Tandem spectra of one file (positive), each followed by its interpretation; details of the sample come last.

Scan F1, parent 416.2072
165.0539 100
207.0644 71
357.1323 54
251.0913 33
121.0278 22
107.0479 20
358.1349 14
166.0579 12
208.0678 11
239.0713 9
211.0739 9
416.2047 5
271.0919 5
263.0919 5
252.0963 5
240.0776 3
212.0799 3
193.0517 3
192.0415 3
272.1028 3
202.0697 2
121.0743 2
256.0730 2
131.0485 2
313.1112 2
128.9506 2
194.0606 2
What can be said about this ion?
Tentative composition C23H30NO6+. Estimated probability 0.55. tR 3.6 min.
Peak formulas, by exact mass: 416.2047 C23H30NO6+ precursor | 357.1323 C20H21O6+ loss of C3H9N | 251.0913 C13H15O5+ loss of C10H15NO | 211.0739 C14H11O2+ | 207.0644 C11H11O4+ | 165.0539 C9H9O3+ | 121.0278 C7H5O2+ | 107.0479 C7H7O+

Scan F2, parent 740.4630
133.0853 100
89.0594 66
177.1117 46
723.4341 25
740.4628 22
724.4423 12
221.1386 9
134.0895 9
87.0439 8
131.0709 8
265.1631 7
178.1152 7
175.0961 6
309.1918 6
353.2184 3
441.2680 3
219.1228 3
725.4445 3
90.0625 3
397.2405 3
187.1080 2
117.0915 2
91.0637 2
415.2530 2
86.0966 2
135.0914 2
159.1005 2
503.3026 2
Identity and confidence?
Tentatively HO-PEG16-OH, OCCOCCOCCOCCOCCOCCOCCOCCOCCOCCOCCOCCOCCOCCOCCOCCO (C32H66O17, [M+NH4]+). Class: Organooxygen compounds. Estimated probability 0.69. tR 3.6 min.
Peak formulas, by exact mass: 740.4628 C32H70NO17+ precursor | 723.4341 C32H67O17+ loss of NH3 | 265.1631 C12H25O6+ | 221.1386 C10H21O5+ | 177.1117 C8H17O4+ | 175.0961 C8H15O4+ | 133.0853 C6H13O3+ | 131.0709 C6H11O3+ | 89.0594 C4H9O2+ | 87.0439 C4H7O2+
Chance of each structure for C32H66O17 [M+NH4]+: HO-PEG16-OH, OCCOCCOCCOCCOCCOCCOCCOCCOCCOCCOCCOCCOCCOCCOCCOCCO, p=0.69 | not listed, p=0.31

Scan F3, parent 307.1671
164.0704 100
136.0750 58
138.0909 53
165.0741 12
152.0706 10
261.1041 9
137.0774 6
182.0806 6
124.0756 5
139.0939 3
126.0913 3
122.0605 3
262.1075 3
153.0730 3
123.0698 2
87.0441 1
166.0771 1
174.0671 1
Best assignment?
The ion is C19H24NaO2+. This ion alone may not settle the call. Some main peaks are unassigned, so the spectrum may be mixed. tR 3.4 min.

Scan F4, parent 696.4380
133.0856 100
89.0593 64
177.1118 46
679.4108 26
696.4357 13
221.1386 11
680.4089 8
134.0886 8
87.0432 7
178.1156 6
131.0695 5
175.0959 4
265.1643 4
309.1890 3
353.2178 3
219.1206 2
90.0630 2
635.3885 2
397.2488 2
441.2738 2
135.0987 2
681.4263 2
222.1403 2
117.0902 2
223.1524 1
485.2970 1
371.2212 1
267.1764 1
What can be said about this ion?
[M+NH4]+ of C30H62O16, probably HO-PEG15-OH, OCCOCCOCCOCCOCCOCCOCCOCCOCCOCCOCCOCCOCCOCCOCCO. Class: Organooxygen compounds. Estimated probability 0.76. tR 3.5 min.
Peak formulas, by exact mass: 696.4357 C30H66NO16+ precursor | 679.4108 C30H63O16+ loss of NH3 | 221.1386 C10H21O5+ from *CCOCCOCCOCCOCCO | 177.1118 C8H17O4+ from *CCOCCOCCOCCO | 175.0959 C8H15O4+ | 133.0856 C6H13O3+ from *CCOCCOCCO | 131.0695 C6H11O3+ | 89.0593 C4H9O2+ from *CCOCCO | 87.0432 C4H7O2+
Chance of each structure for C30H62O16 [M+NH4]+: HO-PEG15-OH, OCCOCCOCCOCCOCCOCCOCCOCCOCCOCCOCCOCCOCCOCCOCCO, p=0.76 | not listed, p=0.24

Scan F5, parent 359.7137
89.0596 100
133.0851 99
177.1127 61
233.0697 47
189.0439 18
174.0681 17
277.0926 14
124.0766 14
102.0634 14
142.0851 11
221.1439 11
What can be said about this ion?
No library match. No formula scored well. Low-mass fragments fit 133.0851 C6H13O3+, 89.0596 C4H9O2+. Often a marker: 133.0851 (polyethylene glycol unit), 89.0596 (polyethylene glycol unit); isomers are possible. tR 3.6 min.

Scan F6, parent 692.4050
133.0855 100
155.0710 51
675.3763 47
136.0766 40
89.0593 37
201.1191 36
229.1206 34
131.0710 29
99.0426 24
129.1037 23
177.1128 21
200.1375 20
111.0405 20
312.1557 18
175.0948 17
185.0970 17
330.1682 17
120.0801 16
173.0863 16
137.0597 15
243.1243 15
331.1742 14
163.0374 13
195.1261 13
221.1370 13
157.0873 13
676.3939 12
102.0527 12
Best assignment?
Tentative composition C30H62NO16+. A better scan would help confirm this. tR 3.4 min.

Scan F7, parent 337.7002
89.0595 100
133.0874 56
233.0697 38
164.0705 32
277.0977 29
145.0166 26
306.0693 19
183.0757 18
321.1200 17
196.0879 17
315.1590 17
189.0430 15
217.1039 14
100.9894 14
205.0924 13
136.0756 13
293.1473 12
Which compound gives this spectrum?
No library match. No formula scored well. Low-mass fragments fit 136.0756 C8H10NO+, 89.0595 C4H9O2+. Often a marker: 89.0595 (polyethylene glycol unit); isomers are possible. tR 3.5 min.

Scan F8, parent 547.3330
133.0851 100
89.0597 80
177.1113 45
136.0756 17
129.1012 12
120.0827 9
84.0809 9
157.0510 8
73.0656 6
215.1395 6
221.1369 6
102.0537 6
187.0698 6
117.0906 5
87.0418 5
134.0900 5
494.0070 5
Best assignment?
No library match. No formula scored well. Low-mass fragments fit 136.0756 C8H10NO+, 133.0851 C6H13O3+, 117.0906 C6H13O2+, 89.0597 C4H9O2+, 84.0809 C5H10N+. Often a marker: 136.0756 (tyrosine immonium), 133.0851 (polyethylene glycol unit), 89.0597 (polyethylene glycol unit); isomers are possible. tR 3.3 min.

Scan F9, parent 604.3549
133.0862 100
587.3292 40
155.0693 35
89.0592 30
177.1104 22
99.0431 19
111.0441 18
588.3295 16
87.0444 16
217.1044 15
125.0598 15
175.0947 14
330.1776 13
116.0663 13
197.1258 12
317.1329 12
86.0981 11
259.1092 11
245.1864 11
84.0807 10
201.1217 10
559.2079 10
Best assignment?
Ion C26H54NO14+, likely [M+NH4]+ of C26H50O14; structure open. A better scan would help confirm this. Estimated probability 0.90. tR 3.3 min.
Peak formulas, by exact mass: 155.0693 C8H11O3+ | 133.0862 C6H13O3+ | 125.0598 C7H9O2+ | 111.0441 C6H7O2+ | 99.0431 C5H7O2+ | 89.0592 C4H9O2+ | 87.0444 C4H7O2+

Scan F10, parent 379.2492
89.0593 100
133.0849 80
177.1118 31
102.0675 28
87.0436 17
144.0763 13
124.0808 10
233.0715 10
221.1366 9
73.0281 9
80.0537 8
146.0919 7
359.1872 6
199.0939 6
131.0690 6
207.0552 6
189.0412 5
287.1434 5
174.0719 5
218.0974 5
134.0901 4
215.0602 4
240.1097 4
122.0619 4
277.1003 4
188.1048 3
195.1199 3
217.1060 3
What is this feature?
Tentative composition C22H35O5+. A better scan would help confirm this. Estimated probability 0.71. tR 3.6 min.
Peak formulas, by exact mass: 131.0690 C6H11O3+ | 87.0436 C4H7O2+ | 73.0281 C3H5O2+

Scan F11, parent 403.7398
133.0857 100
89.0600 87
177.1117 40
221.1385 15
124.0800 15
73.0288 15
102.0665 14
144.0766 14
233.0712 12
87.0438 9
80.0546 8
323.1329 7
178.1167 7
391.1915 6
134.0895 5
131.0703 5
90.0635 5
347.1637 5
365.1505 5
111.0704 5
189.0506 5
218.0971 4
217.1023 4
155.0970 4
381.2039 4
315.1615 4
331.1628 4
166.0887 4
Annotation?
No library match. No formula scored well. Low-mass fragments fit 144.0766 C5H10N3O2+, 133.0857 C6H13O3+, 131.0703 C6H11O3+, 89.0600 C4H9O2+, 87.0438 C4H7O2+. Often a marker: 133.0857 (polyethylene glycol unit), 89.0600 (polyethylene glycol unit); isomers are possible. tR 3.7 min.

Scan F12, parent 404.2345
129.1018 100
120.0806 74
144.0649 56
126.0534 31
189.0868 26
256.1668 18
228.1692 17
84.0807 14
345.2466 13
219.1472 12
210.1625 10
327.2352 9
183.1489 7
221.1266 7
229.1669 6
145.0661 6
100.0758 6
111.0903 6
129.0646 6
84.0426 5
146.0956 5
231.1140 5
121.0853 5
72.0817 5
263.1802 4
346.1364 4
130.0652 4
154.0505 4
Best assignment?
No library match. No formula scored well. Low-mass fragments fit 144.0649 C6H10NO3+, 129.1018 C6H13N2O+, 120.0806 C8H10N+, 100.0758 C5H10NO+, 84.0807 C5H10N+. Often a marker: 120.0806 (phenylalanine immonium); isomers are possible. tR 3.3 min.

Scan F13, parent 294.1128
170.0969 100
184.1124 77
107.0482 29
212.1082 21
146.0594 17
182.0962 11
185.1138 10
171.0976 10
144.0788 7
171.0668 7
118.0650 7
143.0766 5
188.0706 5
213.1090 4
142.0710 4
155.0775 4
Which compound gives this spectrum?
Tentative composition C18H16NO3+. This ion alone may not settle the call. Estimated probability 0.72. tR 3.4 min.
Peak formulas, by exact mass: 188.0706 C11H10NO2+ loss of C7H6O | 182.0962 C13H12N+ loss of C5H4O3 | 170.0969 C12H12N+ loss of C6H4O3 | 146.0594 C9H8NO+ loss of C9H8O2 | 118.0650 C8H8N+ loss of C10H8O3 | 107.0482 C7H7O+ loss of C11H9NO2

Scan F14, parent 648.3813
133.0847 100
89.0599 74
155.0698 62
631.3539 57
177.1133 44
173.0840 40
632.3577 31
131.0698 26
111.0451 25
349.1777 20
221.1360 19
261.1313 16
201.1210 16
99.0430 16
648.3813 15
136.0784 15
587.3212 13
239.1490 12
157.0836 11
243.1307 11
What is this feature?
The ion is C28H58NO15+. A better scan would help confirm this. Estimated probability 0.94. tR 3.4 min.
Peak formulas, by exact mass: 648.3813 C28H58NO15+ precursor | 631.3539 C28H55O15+ loss of NH3 | 239.1490 C10H23O6+ | 173.0840 C11H11NO+• | 155.0698 C8H11O3+ | 133.0847 C6H13O3+ | 131.0698 C6H11O3+ | 99.0430 C5H7O2+ | 89.0599 C4H9O2+

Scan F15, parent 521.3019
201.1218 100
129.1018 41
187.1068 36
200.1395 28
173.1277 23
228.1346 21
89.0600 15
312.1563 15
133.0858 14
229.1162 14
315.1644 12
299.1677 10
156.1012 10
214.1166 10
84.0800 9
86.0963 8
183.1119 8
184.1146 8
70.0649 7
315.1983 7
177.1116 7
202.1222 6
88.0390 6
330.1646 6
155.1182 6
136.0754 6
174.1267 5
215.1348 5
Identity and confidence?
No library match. No formula scored well. Low-mass fragments fit 173.1277 C8H17N2O2+, 156.1012 C8H14NO2+, 136.0754 C8H10NO+, 133.0858 C6H13O3+, 129.1018 C6H13N2O+, 89.0600 C4H9O2+, 88.0390 C3H6NO2+, 86.0963 C5H12N+, 70.0649 C4H8N+. Often a marker: 89.0600 (polyethylene glycol unit); isomers are possible. tR 3.2 min.

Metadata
Species: Homo sapiens
MS platform: maXis
Preparation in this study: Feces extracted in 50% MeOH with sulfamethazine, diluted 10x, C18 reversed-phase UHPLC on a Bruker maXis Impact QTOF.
Method: C18 RP-UHPLC, Bruker maXis Impact
Material: feces
Extract: 50% methanol
Treatment: with buffer
Clinical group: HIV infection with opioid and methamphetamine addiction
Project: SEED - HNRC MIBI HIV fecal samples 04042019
Tags: CMI, SEED, HIV, fecal, Human
MassIVE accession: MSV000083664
